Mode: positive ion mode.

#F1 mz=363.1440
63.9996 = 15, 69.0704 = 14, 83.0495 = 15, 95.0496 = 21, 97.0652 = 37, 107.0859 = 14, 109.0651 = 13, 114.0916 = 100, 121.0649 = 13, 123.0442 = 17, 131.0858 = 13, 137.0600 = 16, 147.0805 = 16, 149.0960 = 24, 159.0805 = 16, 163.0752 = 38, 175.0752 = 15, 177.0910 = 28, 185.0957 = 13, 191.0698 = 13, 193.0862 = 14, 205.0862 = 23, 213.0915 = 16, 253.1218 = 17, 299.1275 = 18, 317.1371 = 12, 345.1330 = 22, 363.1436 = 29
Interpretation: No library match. No confident formula. Low-mass fragments fit 149.0960 C10H13O+, 137.0600 C8H9O2+, 131.0858 C10H11+, 123.0442 C7H7O2+, 121.0649 C8H9O+, 114.0916 C6H12NO+, 109.0651 C7H9O+, 107.0859 C8H11+, 97.0652 C6H9O+, 95.0496 C6H7O+, 83.0495 C5H7O+, 69.0704 C5H9+. It comes off at 127 s.

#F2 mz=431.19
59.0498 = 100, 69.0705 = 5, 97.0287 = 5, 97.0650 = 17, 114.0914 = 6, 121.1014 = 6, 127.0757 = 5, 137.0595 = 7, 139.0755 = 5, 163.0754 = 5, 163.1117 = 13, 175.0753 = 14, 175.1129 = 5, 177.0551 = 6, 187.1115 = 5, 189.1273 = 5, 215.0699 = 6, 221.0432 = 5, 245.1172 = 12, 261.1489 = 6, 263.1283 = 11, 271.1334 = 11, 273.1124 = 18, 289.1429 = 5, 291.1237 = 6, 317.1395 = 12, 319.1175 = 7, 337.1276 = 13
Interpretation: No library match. No confident formula. Low-mass fragments fit 163.1117 C11H15O+, 127.0757 C7H11O2+, 114.0914 C6H12NO+, 97.0650 C6H9O+, 97.0287 C5H5O2+, 69.0705 C5H9+, 59.0498 C3H7O+. It comes off at 130 s.

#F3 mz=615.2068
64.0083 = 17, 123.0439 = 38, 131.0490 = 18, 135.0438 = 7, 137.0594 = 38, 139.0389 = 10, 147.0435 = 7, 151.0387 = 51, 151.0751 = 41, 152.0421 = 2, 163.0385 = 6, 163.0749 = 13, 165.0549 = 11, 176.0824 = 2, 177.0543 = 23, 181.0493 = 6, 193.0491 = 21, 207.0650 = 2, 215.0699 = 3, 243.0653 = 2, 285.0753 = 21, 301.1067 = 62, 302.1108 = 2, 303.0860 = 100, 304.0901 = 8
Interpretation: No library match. No confident formula. Low-mass fragments fit 139.0389 C7H7O3+, 123.0439 C7H7O2+. It comes off at 131 s.

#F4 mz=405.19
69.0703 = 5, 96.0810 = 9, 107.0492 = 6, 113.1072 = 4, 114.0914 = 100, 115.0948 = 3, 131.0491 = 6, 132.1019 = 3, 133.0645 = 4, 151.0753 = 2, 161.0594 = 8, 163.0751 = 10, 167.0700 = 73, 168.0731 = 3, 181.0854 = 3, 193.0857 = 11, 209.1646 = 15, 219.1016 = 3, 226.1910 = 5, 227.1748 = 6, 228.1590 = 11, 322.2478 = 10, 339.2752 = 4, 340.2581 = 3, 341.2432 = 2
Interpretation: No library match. No confident formula. Low-mass fragments fit 114.0914 C6H12NO+, 107.0492 C7H7O+, 96.0810 C6H10N+, 69.0703 C5H9+. It comes off at 131 s.

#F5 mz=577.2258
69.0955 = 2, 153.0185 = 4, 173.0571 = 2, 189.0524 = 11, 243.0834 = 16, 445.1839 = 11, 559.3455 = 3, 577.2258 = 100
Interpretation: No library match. No confident formula. It comes off at 131 s.

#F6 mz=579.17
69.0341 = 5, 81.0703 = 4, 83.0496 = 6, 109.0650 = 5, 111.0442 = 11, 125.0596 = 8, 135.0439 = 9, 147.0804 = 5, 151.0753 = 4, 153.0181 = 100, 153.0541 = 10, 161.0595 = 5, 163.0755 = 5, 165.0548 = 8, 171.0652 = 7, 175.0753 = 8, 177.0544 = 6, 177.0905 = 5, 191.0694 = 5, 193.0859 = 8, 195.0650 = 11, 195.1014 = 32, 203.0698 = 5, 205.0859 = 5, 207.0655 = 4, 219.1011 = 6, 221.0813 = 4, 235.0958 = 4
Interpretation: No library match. No confident formula. Low-mass fragments fit 125.0596 C7H9O2+, 111.0442 C6H7O2+, 83.0496 C5H7O+, 69.0341 C4H5O+. It comes off at 132 s.

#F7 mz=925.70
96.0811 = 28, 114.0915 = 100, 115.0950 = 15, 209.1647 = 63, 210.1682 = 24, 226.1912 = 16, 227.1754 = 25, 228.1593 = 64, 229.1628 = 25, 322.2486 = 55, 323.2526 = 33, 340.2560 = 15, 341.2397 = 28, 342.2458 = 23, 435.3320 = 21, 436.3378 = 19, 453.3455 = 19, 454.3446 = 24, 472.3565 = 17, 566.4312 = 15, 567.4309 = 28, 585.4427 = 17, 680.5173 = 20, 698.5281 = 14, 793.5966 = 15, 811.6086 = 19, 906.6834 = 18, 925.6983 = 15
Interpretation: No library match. No confident formula. Low-mass fragments fit 114.0915 C6H12NO+, 96.0811 C6H10N+. It comes off at 135 s.

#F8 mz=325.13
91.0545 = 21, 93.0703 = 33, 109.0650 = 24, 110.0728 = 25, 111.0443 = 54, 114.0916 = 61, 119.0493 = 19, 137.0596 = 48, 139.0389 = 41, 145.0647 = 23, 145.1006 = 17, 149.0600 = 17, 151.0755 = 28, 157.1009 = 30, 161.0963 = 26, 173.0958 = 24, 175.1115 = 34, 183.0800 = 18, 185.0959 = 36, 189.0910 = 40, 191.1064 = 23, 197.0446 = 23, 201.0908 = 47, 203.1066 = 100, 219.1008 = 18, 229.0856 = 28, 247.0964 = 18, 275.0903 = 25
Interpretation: Reads as calcium adduct ion (CaC13H26O5Na+). It comes off at 135 s.

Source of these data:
Sample origin: Euphorbiaceae
Mass spectrometer: Q-Exactive Plus
Preparation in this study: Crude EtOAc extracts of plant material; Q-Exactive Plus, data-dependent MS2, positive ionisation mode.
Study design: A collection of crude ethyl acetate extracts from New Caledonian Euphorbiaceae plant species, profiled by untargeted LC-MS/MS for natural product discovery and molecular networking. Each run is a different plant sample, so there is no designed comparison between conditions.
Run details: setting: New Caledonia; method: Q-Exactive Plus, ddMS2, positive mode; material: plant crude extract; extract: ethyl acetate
Title: New Caledonian Euphorbiaceae part1
Tags: euphorbiaceae, new-caledonia
